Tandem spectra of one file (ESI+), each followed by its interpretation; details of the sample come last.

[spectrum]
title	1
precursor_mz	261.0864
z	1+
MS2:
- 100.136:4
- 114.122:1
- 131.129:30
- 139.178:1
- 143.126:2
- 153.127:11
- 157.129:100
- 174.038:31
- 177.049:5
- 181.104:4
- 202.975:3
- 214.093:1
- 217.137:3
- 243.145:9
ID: Ion formula C8H18N2NaO4S+; adduct and structure open. A better scan would help confirm this. Some main peaks are unassigned, so the spectrum may be mixed. tR 108 s.

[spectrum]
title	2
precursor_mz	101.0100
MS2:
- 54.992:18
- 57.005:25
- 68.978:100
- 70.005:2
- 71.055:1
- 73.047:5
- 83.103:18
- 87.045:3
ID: Likely inorganic or metal-containing ion. A better scan would help confirm this. Estimated probability 0.78. tR 92 s.

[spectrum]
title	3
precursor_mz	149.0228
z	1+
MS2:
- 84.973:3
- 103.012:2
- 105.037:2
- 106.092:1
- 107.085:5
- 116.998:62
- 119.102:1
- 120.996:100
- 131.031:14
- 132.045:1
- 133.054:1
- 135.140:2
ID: Tentative composition C8H5O3+. A better scan would help confirm this. Some main peaks are unassigned, so the spectrum may be mixed. tR 86 s.

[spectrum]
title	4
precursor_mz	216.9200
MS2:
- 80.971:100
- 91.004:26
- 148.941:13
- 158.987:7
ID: Likely inorganic or metal-containing ion. A better scan would help confirm this. Estimated probability 0.78. tR 105 s.

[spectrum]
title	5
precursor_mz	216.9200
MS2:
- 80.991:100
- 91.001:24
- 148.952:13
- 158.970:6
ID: Likely inorganic or metal-containing ion. A better scan would help confirm this. Estimated probability 0.78. tR 104 s.

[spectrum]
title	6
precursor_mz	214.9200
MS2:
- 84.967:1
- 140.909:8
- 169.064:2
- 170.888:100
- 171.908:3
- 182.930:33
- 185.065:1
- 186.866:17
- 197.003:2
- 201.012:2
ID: Likely inorganic or metal-containing ion. Estimated probability 0.80. tR 94 s.

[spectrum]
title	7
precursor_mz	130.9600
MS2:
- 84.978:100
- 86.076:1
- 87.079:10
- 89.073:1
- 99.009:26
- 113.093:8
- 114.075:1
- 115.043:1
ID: Likely inorganic or metal-containing ion. A better scan would help confirm this. Estimated probability 0.78. tR 89 s.

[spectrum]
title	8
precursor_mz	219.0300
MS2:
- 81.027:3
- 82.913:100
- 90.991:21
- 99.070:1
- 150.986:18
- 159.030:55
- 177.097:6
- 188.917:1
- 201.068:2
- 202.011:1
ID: Likely inorganic or metal-containing ion. A better scan would help confirm this. Estimated probability 0.78. tR 108 s.

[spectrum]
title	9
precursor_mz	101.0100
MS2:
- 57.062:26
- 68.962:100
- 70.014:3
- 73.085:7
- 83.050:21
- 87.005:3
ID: Likely inorganic or metal-containing ion. A better scan would help confirm this. Estimated probability 0.78. tR 91 s.

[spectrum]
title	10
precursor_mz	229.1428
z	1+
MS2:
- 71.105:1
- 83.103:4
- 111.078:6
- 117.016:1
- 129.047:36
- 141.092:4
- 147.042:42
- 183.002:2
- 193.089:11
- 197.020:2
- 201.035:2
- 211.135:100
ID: Tentative composition C12H21O4+. A better scan would help confirm this. tR 85 s.

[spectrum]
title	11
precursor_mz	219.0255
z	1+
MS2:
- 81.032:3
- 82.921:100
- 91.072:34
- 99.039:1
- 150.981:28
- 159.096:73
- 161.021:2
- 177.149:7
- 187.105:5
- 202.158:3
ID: Likely inorganic or metal-containing ion. A better scan would help confirm this. Estimated probability 0.76. tR 110 s.

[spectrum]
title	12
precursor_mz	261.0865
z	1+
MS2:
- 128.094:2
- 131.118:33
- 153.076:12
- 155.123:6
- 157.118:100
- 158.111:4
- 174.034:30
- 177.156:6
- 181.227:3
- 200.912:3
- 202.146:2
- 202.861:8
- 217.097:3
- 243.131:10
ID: Tentative composition C8H18N2NaO4S+. A better scan would help confirm this. tR 106 s.

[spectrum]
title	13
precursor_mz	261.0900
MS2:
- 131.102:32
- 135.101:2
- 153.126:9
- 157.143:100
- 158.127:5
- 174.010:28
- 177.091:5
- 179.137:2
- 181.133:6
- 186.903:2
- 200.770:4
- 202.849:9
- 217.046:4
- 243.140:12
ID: Tentative composition C8H18N2NaO4S+. A better scan would help confirm this. Some main peaks are unassigned, so the spectrum may be mixed. tR 106 s.

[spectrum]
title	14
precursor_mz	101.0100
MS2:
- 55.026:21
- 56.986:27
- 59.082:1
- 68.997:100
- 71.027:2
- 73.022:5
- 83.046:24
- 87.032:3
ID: Likely inorganic or metal-containing ion. A better scan would help confirm this. Estimated probability 0.78. tR 90 s.

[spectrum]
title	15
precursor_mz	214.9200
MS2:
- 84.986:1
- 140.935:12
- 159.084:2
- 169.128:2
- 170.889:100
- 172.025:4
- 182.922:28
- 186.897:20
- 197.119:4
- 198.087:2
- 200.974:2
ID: Likely inorganic or metal-containing ion. A better scan would help confirm this. Estimated probability 0.78. tR 95 s.

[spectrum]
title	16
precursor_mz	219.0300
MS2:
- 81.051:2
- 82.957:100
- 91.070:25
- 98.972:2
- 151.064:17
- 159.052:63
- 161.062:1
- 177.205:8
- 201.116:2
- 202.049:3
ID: Likely inorganic or metal-containing ion. A better scan would help confirm this. Estimated probability 0.78. tR 107 s.

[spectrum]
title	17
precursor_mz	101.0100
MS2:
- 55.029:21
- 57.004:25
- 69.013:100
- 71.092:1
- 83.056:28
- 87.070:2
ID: Likely inorganic or metal-containing ion. A better scan would help confirm this. Estimated probability 0.78. tR 89 s.

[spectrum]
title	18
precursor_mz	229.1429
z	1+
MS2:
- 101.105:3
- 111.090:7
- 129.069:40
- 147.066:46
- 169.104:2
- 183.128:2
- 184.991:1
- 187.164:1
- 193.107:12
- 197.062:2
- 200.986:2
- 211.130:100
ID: Tentative composition C12H21O4+. A better scan would help confirm this. tR 84 s.

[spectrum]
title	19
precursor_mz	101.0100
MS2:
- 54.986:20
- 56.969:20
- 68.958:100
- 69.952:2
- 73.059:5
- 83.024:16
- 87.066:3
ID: Likely inorganic or metal-containing ion. A better scan would help confirm this. Estimated probability 0.78. tR 93 s.

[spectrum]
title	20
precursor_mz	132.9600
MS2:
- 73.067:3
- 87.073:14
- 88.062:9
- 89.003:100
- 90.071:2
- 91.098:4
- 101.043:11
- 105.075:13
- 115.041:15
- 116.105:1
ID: Likely inorganic or metal-containing ion. A better scan would help confirm this. Estimated probability 0.78. tR 84 s.

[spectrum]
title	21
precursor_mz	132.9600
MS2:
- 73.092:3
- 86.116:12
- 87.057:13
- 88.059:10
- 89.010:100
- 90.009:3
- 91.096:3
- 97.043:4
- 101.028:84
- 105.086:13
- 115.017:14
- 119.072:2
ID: Likely inorganic or metal-containing ion. A better scan would help confirm this. Estimated probability 0.78. tR 86 s.

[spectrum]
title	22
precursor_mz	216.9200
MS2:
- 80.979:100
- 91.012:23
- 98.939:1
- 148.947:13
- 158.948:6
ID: Likely inorganic or metal-containing ion. Estimated probability 0.80. tR 107 s.

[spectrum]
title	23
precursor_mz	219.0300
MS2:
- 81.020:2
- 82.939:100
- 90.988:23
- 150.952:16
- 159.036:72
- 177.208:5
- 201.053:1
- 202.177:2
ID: Likely inorganic or metal-containing ion. A better scan would help confirm this. Estimated probability 0.78. tR 106 s.

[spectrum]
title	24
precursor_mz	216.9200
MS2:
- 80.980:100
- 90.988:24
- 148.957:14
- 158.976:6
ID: Likely inorganic or metal-containing ion. Estimated probability 0.80. tR 105 s.

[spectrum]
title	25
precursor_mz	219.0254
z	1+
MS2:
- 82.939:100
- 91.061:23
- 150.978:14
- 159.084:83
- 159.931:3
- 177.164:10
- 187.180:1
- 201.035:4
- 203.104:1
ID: Likely inorganic or metal-containing ion. A better scan would help confirm this. Estimated probability 0.77. tR 109 s.

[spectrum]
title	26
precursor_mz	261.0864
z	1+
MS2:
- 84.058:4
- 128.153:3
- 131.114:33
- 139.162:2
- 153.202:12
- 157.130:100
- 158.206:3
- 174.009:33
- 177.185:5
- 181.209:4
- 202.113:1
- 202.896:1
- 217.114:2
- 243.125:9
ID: Ion formula C8H18N2NaO4S+; adduct and structure open. A better scan would help confirm this. tR 109 s.

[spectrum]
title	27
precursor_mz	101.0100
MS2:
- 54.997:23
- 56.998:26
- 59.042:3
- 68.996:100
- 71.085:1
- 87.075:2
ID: Likely inorganic or metal-containing ion. A better scan would help confirm this. Estimated probability 0.78. tR 90 s.

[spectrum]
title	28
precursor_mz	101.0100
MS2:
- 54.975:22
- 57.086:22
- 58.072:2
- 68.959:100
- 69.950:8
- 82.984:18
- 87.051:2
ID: Likely inorganic or metal-containing ion. Estimated probability 0.65. tR 98 s.

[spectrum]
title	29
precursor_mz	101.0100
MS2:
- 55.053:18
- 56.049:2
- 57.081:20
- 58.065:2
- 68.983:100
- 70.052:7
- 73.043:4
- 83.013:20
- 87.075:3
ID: Likely inorganic or metal-containing ion. A better scan would help confirm this. Estimated probability 0.78. tR 97 s.

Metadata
Sample origin: Homo sapiens
Instrument: LTQ Orbitrap Velos (Thermo Scientific)
Study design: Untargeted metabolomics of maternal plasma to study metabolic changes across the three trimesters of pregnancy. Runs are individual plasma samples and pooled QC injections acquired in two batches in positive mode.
Material: maternal plasma
Study: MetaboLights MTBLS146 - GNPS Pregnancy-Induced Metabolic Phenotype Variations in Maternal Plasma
Keywords: Homo sapiens
MassIVE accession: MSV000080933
